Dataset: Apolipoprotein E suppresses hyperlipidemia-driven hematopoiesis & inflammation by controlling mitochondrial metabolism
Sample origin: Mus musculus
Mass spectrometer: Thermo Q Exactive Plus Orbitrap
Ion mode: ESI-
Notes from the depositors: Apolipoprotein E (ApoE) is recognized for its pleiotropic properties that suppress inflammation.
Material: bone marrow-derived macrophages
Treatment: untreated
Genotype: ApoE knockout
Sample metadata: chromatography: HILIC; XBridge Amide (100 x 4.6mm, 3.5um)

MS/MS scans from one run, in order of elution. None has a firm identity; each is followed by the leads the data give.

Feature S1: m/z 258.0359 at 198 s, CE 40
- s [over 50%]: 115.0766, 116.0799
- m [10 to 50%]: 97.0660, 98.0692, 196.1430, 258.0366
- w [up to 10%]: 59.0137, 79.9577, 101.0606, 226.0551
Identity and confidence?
No annotation. The spectrum may be mixed.

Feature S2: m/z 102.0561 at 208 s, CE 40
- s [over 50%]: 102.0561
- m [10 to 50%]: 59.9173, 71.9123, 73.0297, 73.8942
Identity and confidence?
Ion C4H8NO2-, likely [M-H]- of C4H9NO2; structure open. The spectrum may be mixed.

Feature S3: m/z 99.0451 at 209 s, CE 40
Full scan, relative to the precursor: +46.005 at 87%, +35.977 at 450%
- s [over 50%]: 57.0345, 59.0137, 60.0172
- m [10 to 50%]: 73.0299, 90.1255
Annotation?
Ion C5H7O2-, likely [M-H]- of C5H8O2; structure open.
Ranked candidates for C5H8O2 [M-H]-: Methyl methacrylate, C=C(C)C(=O)OC, p=0.17 | Allyl acetate, C=CCOC(C)=O, p=0.09 | CCC(=O)C(C)=O, p=0.08 | Isopropenyl acetate, C=C(C)OC(C)=O, p=0.05 | Gamma-Valerolactone, CC1CCC(=O)O1, p=0.04 | not listed, p=0.57
Assigned peaks: 57.0345 C3H5O- loss of C2H2O | 59.0137 C2H3O2- loss of C3H4 | 73.0299 C3H5O2- loss of C2H2

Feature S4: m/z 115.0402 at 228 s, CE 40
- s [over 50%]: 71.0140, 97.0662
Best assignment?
Ion formula C5H7O3-; adduct and structure open. This scan alone may not settle the call. The spectrum may be mixed.

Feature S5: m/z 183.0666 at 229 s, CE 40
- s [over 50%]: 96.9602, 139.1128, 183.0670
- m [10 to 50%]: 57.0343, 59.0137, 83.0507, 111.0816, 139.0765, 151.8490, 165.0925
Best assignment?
Best ion formula, uncertain: C9H11O4-. This scan alone may not settle the call. The spectrum may be mixed.

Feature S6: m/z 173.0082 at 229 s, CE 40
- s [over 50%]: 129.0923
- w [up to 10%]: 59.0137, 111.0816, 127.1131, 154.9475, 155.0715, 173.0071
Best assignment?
Not annotated. The spectrum may be mixed.

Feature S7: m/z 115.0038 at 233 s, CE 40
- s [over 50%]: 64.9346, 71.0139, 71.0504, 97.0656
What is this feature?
Ion C4H3O4-, likely [M-H]- of C4H4O4; structure open. The spectrum may be mixed.

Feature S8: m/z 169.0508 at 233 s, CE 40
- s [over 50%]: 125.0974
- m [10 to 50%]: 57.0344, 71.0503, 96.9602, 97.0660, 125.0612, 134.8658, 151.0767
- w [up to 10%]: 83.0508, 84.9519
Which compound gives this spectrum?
Best ion formula, uncertain: C8H9O4-. The spectrum may be mixed.
